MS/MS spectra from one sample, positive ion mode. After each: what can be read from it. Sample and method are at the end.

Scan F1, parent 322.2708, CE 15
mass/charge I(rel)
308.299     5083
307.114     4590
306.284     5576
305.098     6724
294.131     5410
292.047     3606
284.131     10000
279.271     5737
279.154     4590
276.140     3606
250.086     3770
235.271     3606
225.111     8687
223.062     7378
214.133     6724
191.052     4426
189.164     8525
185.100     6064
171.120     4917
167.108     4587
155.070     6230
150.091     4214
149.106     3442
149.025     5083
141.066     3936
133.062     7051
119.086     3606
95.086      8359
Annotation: The ion is C18H37NNaO2+. Another ion of the same compound would help confirm this. Some main peaks are unassigned, so the spectrum may be mixed. RT 9.7 min.

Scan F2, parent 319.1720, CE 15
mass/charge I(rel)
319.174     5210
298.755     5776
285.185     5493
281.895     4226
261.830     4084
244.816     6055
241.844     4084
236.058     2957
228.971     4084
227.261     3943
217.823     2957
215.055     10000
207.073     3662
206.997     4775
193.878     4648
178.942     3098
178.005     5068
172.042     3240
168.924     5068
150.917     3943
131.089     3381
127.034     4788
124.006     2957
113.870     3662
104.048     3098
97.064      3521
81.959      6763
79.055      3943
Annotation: Precursor loses H2S to 285.185. RT 2.6 min.

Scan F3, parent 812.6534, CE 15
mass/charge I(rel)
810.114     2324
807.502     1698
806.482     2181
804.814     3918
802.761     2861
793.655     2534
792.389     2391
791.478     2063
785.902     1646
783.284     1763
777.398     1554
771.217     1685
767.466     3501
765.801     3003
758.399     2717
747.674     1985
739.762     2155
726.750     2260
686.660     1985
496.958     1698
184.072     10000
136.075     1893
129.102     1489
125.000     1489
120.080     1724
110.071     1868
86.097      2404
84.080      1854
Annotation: Unknown. The spectrum may be mixed. RT 6.3 min.

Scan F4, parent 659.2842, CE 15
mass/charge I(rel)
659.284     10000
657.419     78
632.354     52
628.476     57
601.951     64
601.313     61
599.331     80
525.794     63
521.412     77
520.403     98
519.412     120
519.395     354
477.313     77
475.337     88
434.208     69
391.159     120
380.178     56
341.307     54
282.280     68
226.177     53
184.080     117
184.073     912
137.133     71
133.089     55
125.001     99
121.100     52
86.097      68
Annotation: Not annotated. RT 9.7 min.

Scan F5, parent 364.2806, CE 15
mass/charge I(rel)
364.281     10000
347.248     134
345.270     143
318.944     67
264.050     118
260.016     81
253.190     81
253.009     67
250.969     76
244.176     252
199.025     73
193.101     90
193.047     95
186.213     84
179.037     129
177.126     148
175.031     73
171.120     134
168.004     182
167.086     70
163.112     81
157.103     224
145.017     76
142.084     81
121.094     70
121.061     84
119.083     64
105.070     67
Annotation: No annotation. RT 8.6 min.

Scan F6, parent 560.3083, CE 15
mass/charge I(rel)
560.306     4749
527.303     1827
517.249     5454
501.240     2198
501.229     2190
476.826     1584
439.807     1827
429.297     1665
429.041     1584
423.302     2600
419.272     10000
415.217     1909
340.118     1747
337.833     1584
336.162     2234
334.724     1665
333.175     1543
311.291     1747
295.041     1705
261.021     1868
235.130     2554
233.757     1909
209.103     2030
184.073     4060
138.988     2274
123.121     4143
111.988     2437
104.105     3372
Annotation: Tentative composition C26H52KNO7P+. Another ion of the same compound would help confirm this. RT 9.1 min.

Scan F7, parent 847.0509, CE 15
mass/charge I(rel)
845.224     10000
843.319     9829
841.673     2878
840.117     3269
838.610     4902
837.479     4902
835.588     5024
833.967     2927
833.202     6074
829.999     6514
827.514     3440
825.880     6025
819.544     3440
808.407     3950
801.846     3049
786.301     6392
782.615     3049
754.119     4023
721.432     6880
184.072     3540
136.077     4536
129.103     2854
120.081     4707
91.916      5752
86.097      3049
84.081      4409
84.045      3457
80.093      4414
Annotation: No annotation. The spectrum may be mixed. RT 6.3 min.

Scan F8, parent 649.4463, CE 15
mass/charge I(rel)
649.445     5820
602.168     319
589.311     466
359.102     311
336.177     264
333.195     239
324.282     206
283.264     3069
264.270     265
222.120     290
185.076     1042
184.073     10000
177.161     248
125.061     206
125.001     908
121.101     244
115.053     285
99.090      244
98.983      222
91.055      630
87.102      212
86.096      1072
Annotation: Unassigned. RT 9.3 min.

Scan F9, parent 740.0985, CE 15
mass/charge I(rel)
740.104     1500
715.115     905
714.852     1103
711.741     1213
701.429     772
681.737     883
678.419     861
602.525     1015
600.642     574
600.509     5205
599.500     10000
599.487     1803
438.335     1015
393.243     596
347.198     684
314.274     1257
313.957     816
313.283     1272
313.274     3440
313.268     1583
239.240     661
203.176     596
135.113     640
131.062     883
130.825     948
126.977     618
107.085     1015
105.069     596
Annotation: No confident match or formula. The spectrum may be mixed. RT 11.0 min.

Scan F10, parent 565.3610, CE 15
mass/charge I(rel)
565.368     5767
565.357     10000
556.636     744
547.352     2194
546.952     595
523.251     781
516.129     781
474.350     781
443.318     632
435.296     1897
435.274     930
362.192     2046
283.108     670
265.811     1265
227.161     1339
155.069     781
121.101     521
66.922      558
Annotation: Precursor loses H2O to 547.352. RT 10.2 min.

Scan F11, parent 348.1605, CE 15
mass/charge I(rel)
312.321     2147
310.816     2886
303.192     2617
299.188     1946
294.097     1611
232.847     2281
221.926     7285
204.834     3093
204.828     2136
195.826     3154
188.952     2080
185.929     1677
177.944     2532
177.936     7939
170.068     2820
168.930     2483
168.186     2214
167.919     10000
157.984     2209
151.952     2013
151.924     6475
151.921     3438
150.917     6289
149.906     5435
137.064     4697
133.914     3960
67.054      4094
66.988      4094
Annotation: Unassigned. RT 3.5 min.

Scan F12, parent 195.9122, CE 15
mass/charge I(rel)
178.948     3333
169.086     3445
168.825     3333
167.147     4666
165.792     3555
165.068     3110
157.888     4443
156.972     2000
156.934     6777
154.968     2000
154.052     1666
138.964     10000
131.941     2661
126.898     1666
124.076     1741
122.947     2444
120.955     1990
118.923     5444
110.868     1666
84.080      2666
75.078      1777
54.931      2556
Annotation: No annotation. RT 0.3 min.

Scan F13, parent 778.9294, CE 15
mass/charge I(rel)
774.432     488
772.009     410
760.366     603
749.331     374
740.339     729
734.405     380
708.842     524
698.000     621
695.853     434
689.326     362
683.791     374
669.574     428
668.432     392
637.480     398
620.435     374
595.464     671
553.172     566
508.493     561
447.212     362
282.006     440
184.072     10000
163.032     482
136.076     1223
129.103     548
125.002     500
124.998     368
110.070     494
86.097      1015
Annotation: No confident match or formula. The spectrum may be mixed. RT 6.3 min.

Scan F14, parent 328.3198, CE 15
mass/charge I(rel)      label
328.322     729         C20H42NO2+ precursor
313.296     443
312.298     2971
311.313     3022
311.294     10000       C20H39O2+ (NH3 lost)
310.309     9722        C20H40NO+ (H2O lost)
137.132     244
123.116     314
109.100     880         C8H13+
95.086      1458        C7H11+
83.085      222
81.069      492         C6H9+
Annotation: [M+H]+ of C20H41NO2; a weak lead is NAE 18:0, CCCCCCCCCCCCCCCCCC(=O)NCCO or something close to it. Likely class: Organonitrogen compounds. RT 10.2 min.
Ranked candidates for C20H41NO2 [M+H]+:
  NAE 18:0, CCCCCCCCCCCCCCCCCC(=O)NCCO: 0.57
  something else: 0.43

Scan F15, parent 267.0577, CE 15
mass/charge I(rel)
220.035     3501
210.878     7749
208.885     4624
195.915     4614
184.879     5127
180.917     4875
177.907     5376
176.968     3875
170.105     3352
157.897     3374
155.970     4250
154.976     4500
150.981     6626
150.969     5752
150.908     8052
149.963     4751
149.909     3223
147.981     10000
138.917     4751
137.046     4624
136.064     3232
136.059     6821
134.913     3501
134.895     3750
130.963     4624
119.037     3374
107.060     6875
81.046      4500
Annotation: Unassigned. RT 1.3 min.

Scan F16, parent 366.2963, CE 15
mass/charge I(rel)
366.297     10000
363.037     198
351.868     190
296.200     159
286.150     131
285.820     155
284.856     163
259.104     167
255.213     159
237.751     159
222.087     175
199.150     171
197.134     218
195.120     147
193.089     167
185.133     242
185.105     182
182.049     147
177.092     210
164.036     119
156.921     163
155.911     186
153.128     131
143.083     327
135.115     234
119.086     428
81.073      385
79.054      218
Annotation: No confident match or formula. RT 8.4 min.

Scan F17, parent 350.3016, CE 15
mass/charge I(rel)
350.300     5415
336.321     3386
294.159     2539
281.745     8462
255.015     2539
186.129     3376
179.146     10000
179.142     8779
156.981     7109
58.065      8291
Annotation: The ion is C20H41NNaO2+. Another ion of the same compound would help confirm this. Some main peaks are unassigned, so the spectrum may be mixed. RT 10.2 min.

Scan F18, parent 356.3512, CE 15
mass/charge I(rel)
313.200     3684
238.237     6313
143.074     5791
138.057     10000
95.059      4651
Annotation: Tentative composition C22H46NO2+. Some main peaks are unassigned, so the spectrum may be mixed. RT 10.9 min.

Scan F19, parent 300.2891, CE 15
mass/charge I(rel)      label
300.288     260         C18H38NO2+ precursor
285.268     296
284.266     2072
283.284     1671
283.263     10000       C18H35O2+ (NH3 lost)
282.279     9595        C18H36NO+ (H2O lost)
109.102     435
95.086      1179        C7H11+
83.085      230
81.069      393
67.054      260
Annotation: [M+H]+ of C18H37NO2; probably Palmitoylethanolamide, CCCCCCCCCCCCCCCC(=O)NCCO or a near isomer. RT 9.7 min.
Ranked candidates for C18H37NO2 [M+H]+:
  Palmitoylethanolamide, CCCCCCCCCCCCCCCC(=O)NCCO: 0.42
  N-(3-hydroxypropyl)pentadecanamide, CCCCCCCCCCCCCCC(=O)NCCCO: 0.04
  something else: 0.54

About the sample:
MS platform: Waters SYNAPT G2-S
